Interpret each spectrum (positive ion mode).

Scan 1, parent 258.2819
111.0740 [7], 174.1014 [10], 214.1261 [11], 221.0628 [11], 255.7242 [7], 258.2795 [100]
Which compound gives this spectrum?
Ion formula probably C16H36NO+. A better scan would help confirm this. RT = 11.7 min

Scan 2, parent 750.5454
124.9997 [8] C2H6O4P+, 146.9840 [18] C4H4O4P+, 184.0763 [100], 361.2716 [18], 363.2919 [7], 390.2810 [11], 549.4887 [8], 571.4708 [9], 609.5261 [10], 611.5410 [14], 612.5471 [8], 695.4788 [9], 747.5842 [9], 750.5452 [34] C40H81NO7PS+ precursor
What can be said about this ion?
Ion formula probably C40H81NO7PS+. Confidence 0.58. RT = 11.5 min

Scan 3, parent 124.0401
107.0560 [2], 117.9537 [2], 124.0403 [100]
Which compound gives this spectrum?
Ion formula probably C6H6NO2+. A better scan would help confirm this. RT = 11.6 min

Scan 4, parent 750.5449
146.9841 [33] C4H4O4P+, 184.0750 [100], 361.2743 [27] C23H37O3+, 362.2811 [9] C19H41NO3P+, 390.2802 [14], 549.4921 [9] C35H65O4+, 571.4775 [16] C37H63O4+, 609.5242 [13], 611.5425 [27] C41H71O3+, 695.4612 [16], 747.5970 [12], 748.5332 [14], 748.5862 [9], 750.5433 [59] C43H77NO7P+ precursor
Annotation?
Ion formula probably C43H77NO7P+. Class: Glycerophospholipids. Confidence 0.74. RT = 11.4 min

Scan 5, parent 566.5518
252.2705 [10] C17H34N+, 264.2709 [100] C18H34N+, 265.2737 [11], 282.2816 [25] C18H36NO+, 292.3016 [5] C20H38N+, 300.2968 [2], 530.5297 [6] C36H68NO+ loss of 2 H2O, 548.5424 [60] C36H70NO2+ loss of H2O, 549.5441 [22], 550.5432 [4], 566.5546 [6] C36H72NO3+ precursor
Best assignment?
A weak lead: Cer 36:1;O2, C36H71NO3, [M+H]+. Confidence 0.70. RT = 11.4 min

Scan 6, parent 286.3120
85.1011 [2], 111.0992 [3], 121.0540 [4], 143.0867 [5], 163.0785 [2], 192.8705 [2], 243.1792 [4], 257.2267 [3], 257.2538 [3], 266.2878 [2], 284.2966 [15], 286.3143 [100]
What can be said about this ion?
Ion formula C18H40NO+; adduct and structure open. A better scan would help confirm this. RT = 11.5 min

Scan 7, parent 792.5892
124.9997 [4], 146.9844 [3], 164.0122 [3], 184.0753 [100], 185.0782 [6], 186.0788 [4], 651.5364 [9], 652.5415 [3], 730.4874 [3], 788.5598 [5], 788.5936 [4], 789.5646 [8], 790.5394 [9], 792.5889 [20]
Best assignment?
Probably PC O-38:6, C46H82NO7P, as [M+H]+. Confidence 0.84. RT = 11.5 min

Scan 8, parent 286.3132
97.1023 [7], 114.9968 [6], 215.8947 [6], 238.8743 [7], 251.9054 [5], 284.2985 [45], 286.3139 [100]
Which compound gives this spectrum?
Ion formula probably C18H40NO+. A better scan would help confirm this. RT = 11.4 min

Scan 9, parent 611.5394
115.0868 [56] C5H11N2O+, 116.0714 [5] C5H10NO2+, 133.0993 [9] C5H13N2O2+, 184.0755 [5] C12H10NO+, 237.2254 [5], 351.3035 [27] C21H39N2O2+, 352.2852 [10] C21H38NO3+, 357.3143 [5] C20H41N2O3+, 369.3116 [14] C21H41N2O3+, 370.3177 [6], 387.3257 [8] C21H43N2O4+, 425.4015 [6] C27H53O3+, 608.4643 [14], 611.5362 [100] C36H71N2O5+ precursor
Which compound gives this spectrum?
Likely NAOrn 15:0/16:0, CCCCCCCCCCCCCCC(=O)OC(CCCCCCCC)CCCCCCC(=O)NC(CCCN)C(=O)O or a close isomer (C36H70N2O5, [M+H]+). Class: Carboxylic acids and derivatives. Confidence 0.74. RT = 11.9 min.
Candidates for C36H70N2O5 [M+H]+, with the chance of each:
  NAOrn 15:0/16:0, CCCCCCCCCCCCCCC(=O)OC(CCCCCCCC)CCCCCCC(=O)NC(CCCN)C(=O)O, p=0.20
  5-amino-2-(9-decanoyloxyhenicosanoylamino)pentanoic acid, CCCCCCCCCCCCC(CCCCCCCC(=O)NC(CCCN)C(=O)O)OC(=O)CCCCCCCCC, p=0.13
  5-amino-2-(9-undecanoyloxyicosanoylamino)pentanoic acid, CCCCCCCCCCCC(CCCCCCCC(=O)NC(CCCN)C(=O)O)OC(=O)CCCCCCCCCC, p=0.07
  5-amino-2-(9-dodecanoyloxynonadecanoylamino)pentanoic acid, CCCCCCCCCCCC(=O)OC(CCCCCCCCCC)CCCCCCCC(=O)NC(CCCN)C(=O)O, p=0.05
  5-amino-2-(9-tridecanoyloxyoctadecanoylamino)pentanoic acid, CCCCCCCCCCCCC(=O)OC(CCCCCCCCC)CCCCCCCC(=O)NC(CCCN)C(=O)O, p=0.03
  not listed, p=0.52

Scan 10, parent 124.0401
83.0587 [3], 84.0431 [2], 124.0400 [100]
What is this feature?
Ion formula probably C6H6NO2+. A better scan would help confirm this. RT = 11.5 min

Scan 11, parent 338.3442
83.0852 [2] C6H11+, 95.0870 [2] C7H11+, 97.1003 [3] C7H13+, 100.0774 [3] C5H10NO+, 109.1016 [2] C8H13+, 114.0914 [2] C6H12NO+, 123.1165 [2] C9H15+, 128.1088 [2] C7H14NO+, 135.1174 [3] C10H15+, 149.1345 [3] C11H17+, 254.2885 [2] C17H36N+ loss of C5H8O, 303.3084 [4] C22H39+ loss of H2O + NH3, 321.3160 [11] C22H41O+ loss of NH3, 338.3432 [100] C22H44NO+ precursor
Identity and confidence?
Probably FA 22:1 amide, C22H43NO, as [M+H]+. Confidence 0.87. RT = 11.5 min

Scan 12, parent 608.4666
104.1056 [13] C5H14NO+, 125.0010 [6] C2H6O4P+, 184.0761 [62], 277.2203 [3] C18H29O2+, 371.1079 [6], 425.4036 [5] C27H53O3+, 587.5168 [4], 591.4607 [4], 605.3969 [5], 605.5101 [4], 606.4129 [3], 606.4464 [6], 606.4927 [3], 608.4664 [100] C32H67NO7P+ precursor
Which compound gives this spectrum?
Probably LPC 24:0, C32H66NO7P, as [M+H]+. Confidence 0.74. RT = 11.5 min

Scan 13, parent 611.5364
115.0876 [29] C5H11N2O+, 133.0987 [5] C5H13N2O2+, 159.0798 [3] C11H11O+, 184.0723 [3], 237.2238 [5] C16H29O+, 264.2704 [3] C18H34N+, 333.2898 [3] C21H37N2O+, 351.3068 [7], 352.2833 [9] C21H38NO3+, 357.3189 [4], 369.3169 [8] C21H41N2O3+, 608.4379 [5], 609.4493 [4], 611.5359 [100] C36H71N2O5+ precursor
Best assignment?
Tentatively CCCCCCCCCCCCCC(=O)OC(CCCCCCCC)CCCCCCCC(=O)NC(CCCN)C(=O)O or a related isomer (C36H70N2O5, [M+H]+). Class: Carboxylic acids and derivatives. Confidence 0.51. RT = 11.9 min.
Candidates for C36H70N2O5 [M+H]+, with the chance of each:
  CCCCCCCCCCCCCC(=O)OC(CCCCCCCC)CCCCCCCC(=O)NC(CCCN)C(=O)O, p=0.22
  NAOrn 15:0/16:0, CCCCCCCCCCCCCCC(=O)OC(CCCCCCCC)CCCCCCC(=O)NC(CCCN)C(=O)O, p=0.19
  5-amino-2-(9-decanoyloxyhenicosanoylamino)pentanoic acid, CCCCCCCCCCCCC(CCCCCCCC(=O)NC(CCCN)C(=O)O)OC(=O)CCCCCCCCC, p=0.06
  5-amino-2-(9-undecanoyloxyicosanoylamino)pentanoic acid, CCCCCCCCCCCC(CCCCCCCC(=O)NC(CCCN)C(=O)O)OC(=O)CCCCCCCCCC, p=0.05
  5-amino-2-(7-henicosanoyloxydecanoylamino)pentanoic acid, CCCCCCCCCCCCCCCCCCCCC(=O)OC(CCC)CCCCCC(=O)NC(CCCN)C(=O)O, p=0.04
  not listed, p=0.44

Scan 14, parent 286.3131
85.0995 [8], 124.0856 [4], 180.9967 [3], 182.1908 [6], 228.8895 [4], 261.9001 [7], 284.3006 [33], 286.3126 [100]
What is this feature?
Ion formula probably C18H40NO+. A better scan would help confirm this. RT = 11.5 min

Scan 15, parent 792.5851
125.0013 [4], 184.0755 [100], 185.0791 [8], 186.0796 [2], 651.5313 [4] C36H76O7P+, 652.5402 [3], 653.5507 [4], 788.6138 [2], 789.5754 [3], 790.5379 [3], 792.5908 [19]
Identity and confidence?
Ion C42H83NO10P+, likely [M+H]+ of C42H82NO10P; structure open. Class: Glycerophospholipids. Confidence 0.79. RT = 11.7 min

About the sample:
Source: Mus musculus
Acquired on: maXis
Study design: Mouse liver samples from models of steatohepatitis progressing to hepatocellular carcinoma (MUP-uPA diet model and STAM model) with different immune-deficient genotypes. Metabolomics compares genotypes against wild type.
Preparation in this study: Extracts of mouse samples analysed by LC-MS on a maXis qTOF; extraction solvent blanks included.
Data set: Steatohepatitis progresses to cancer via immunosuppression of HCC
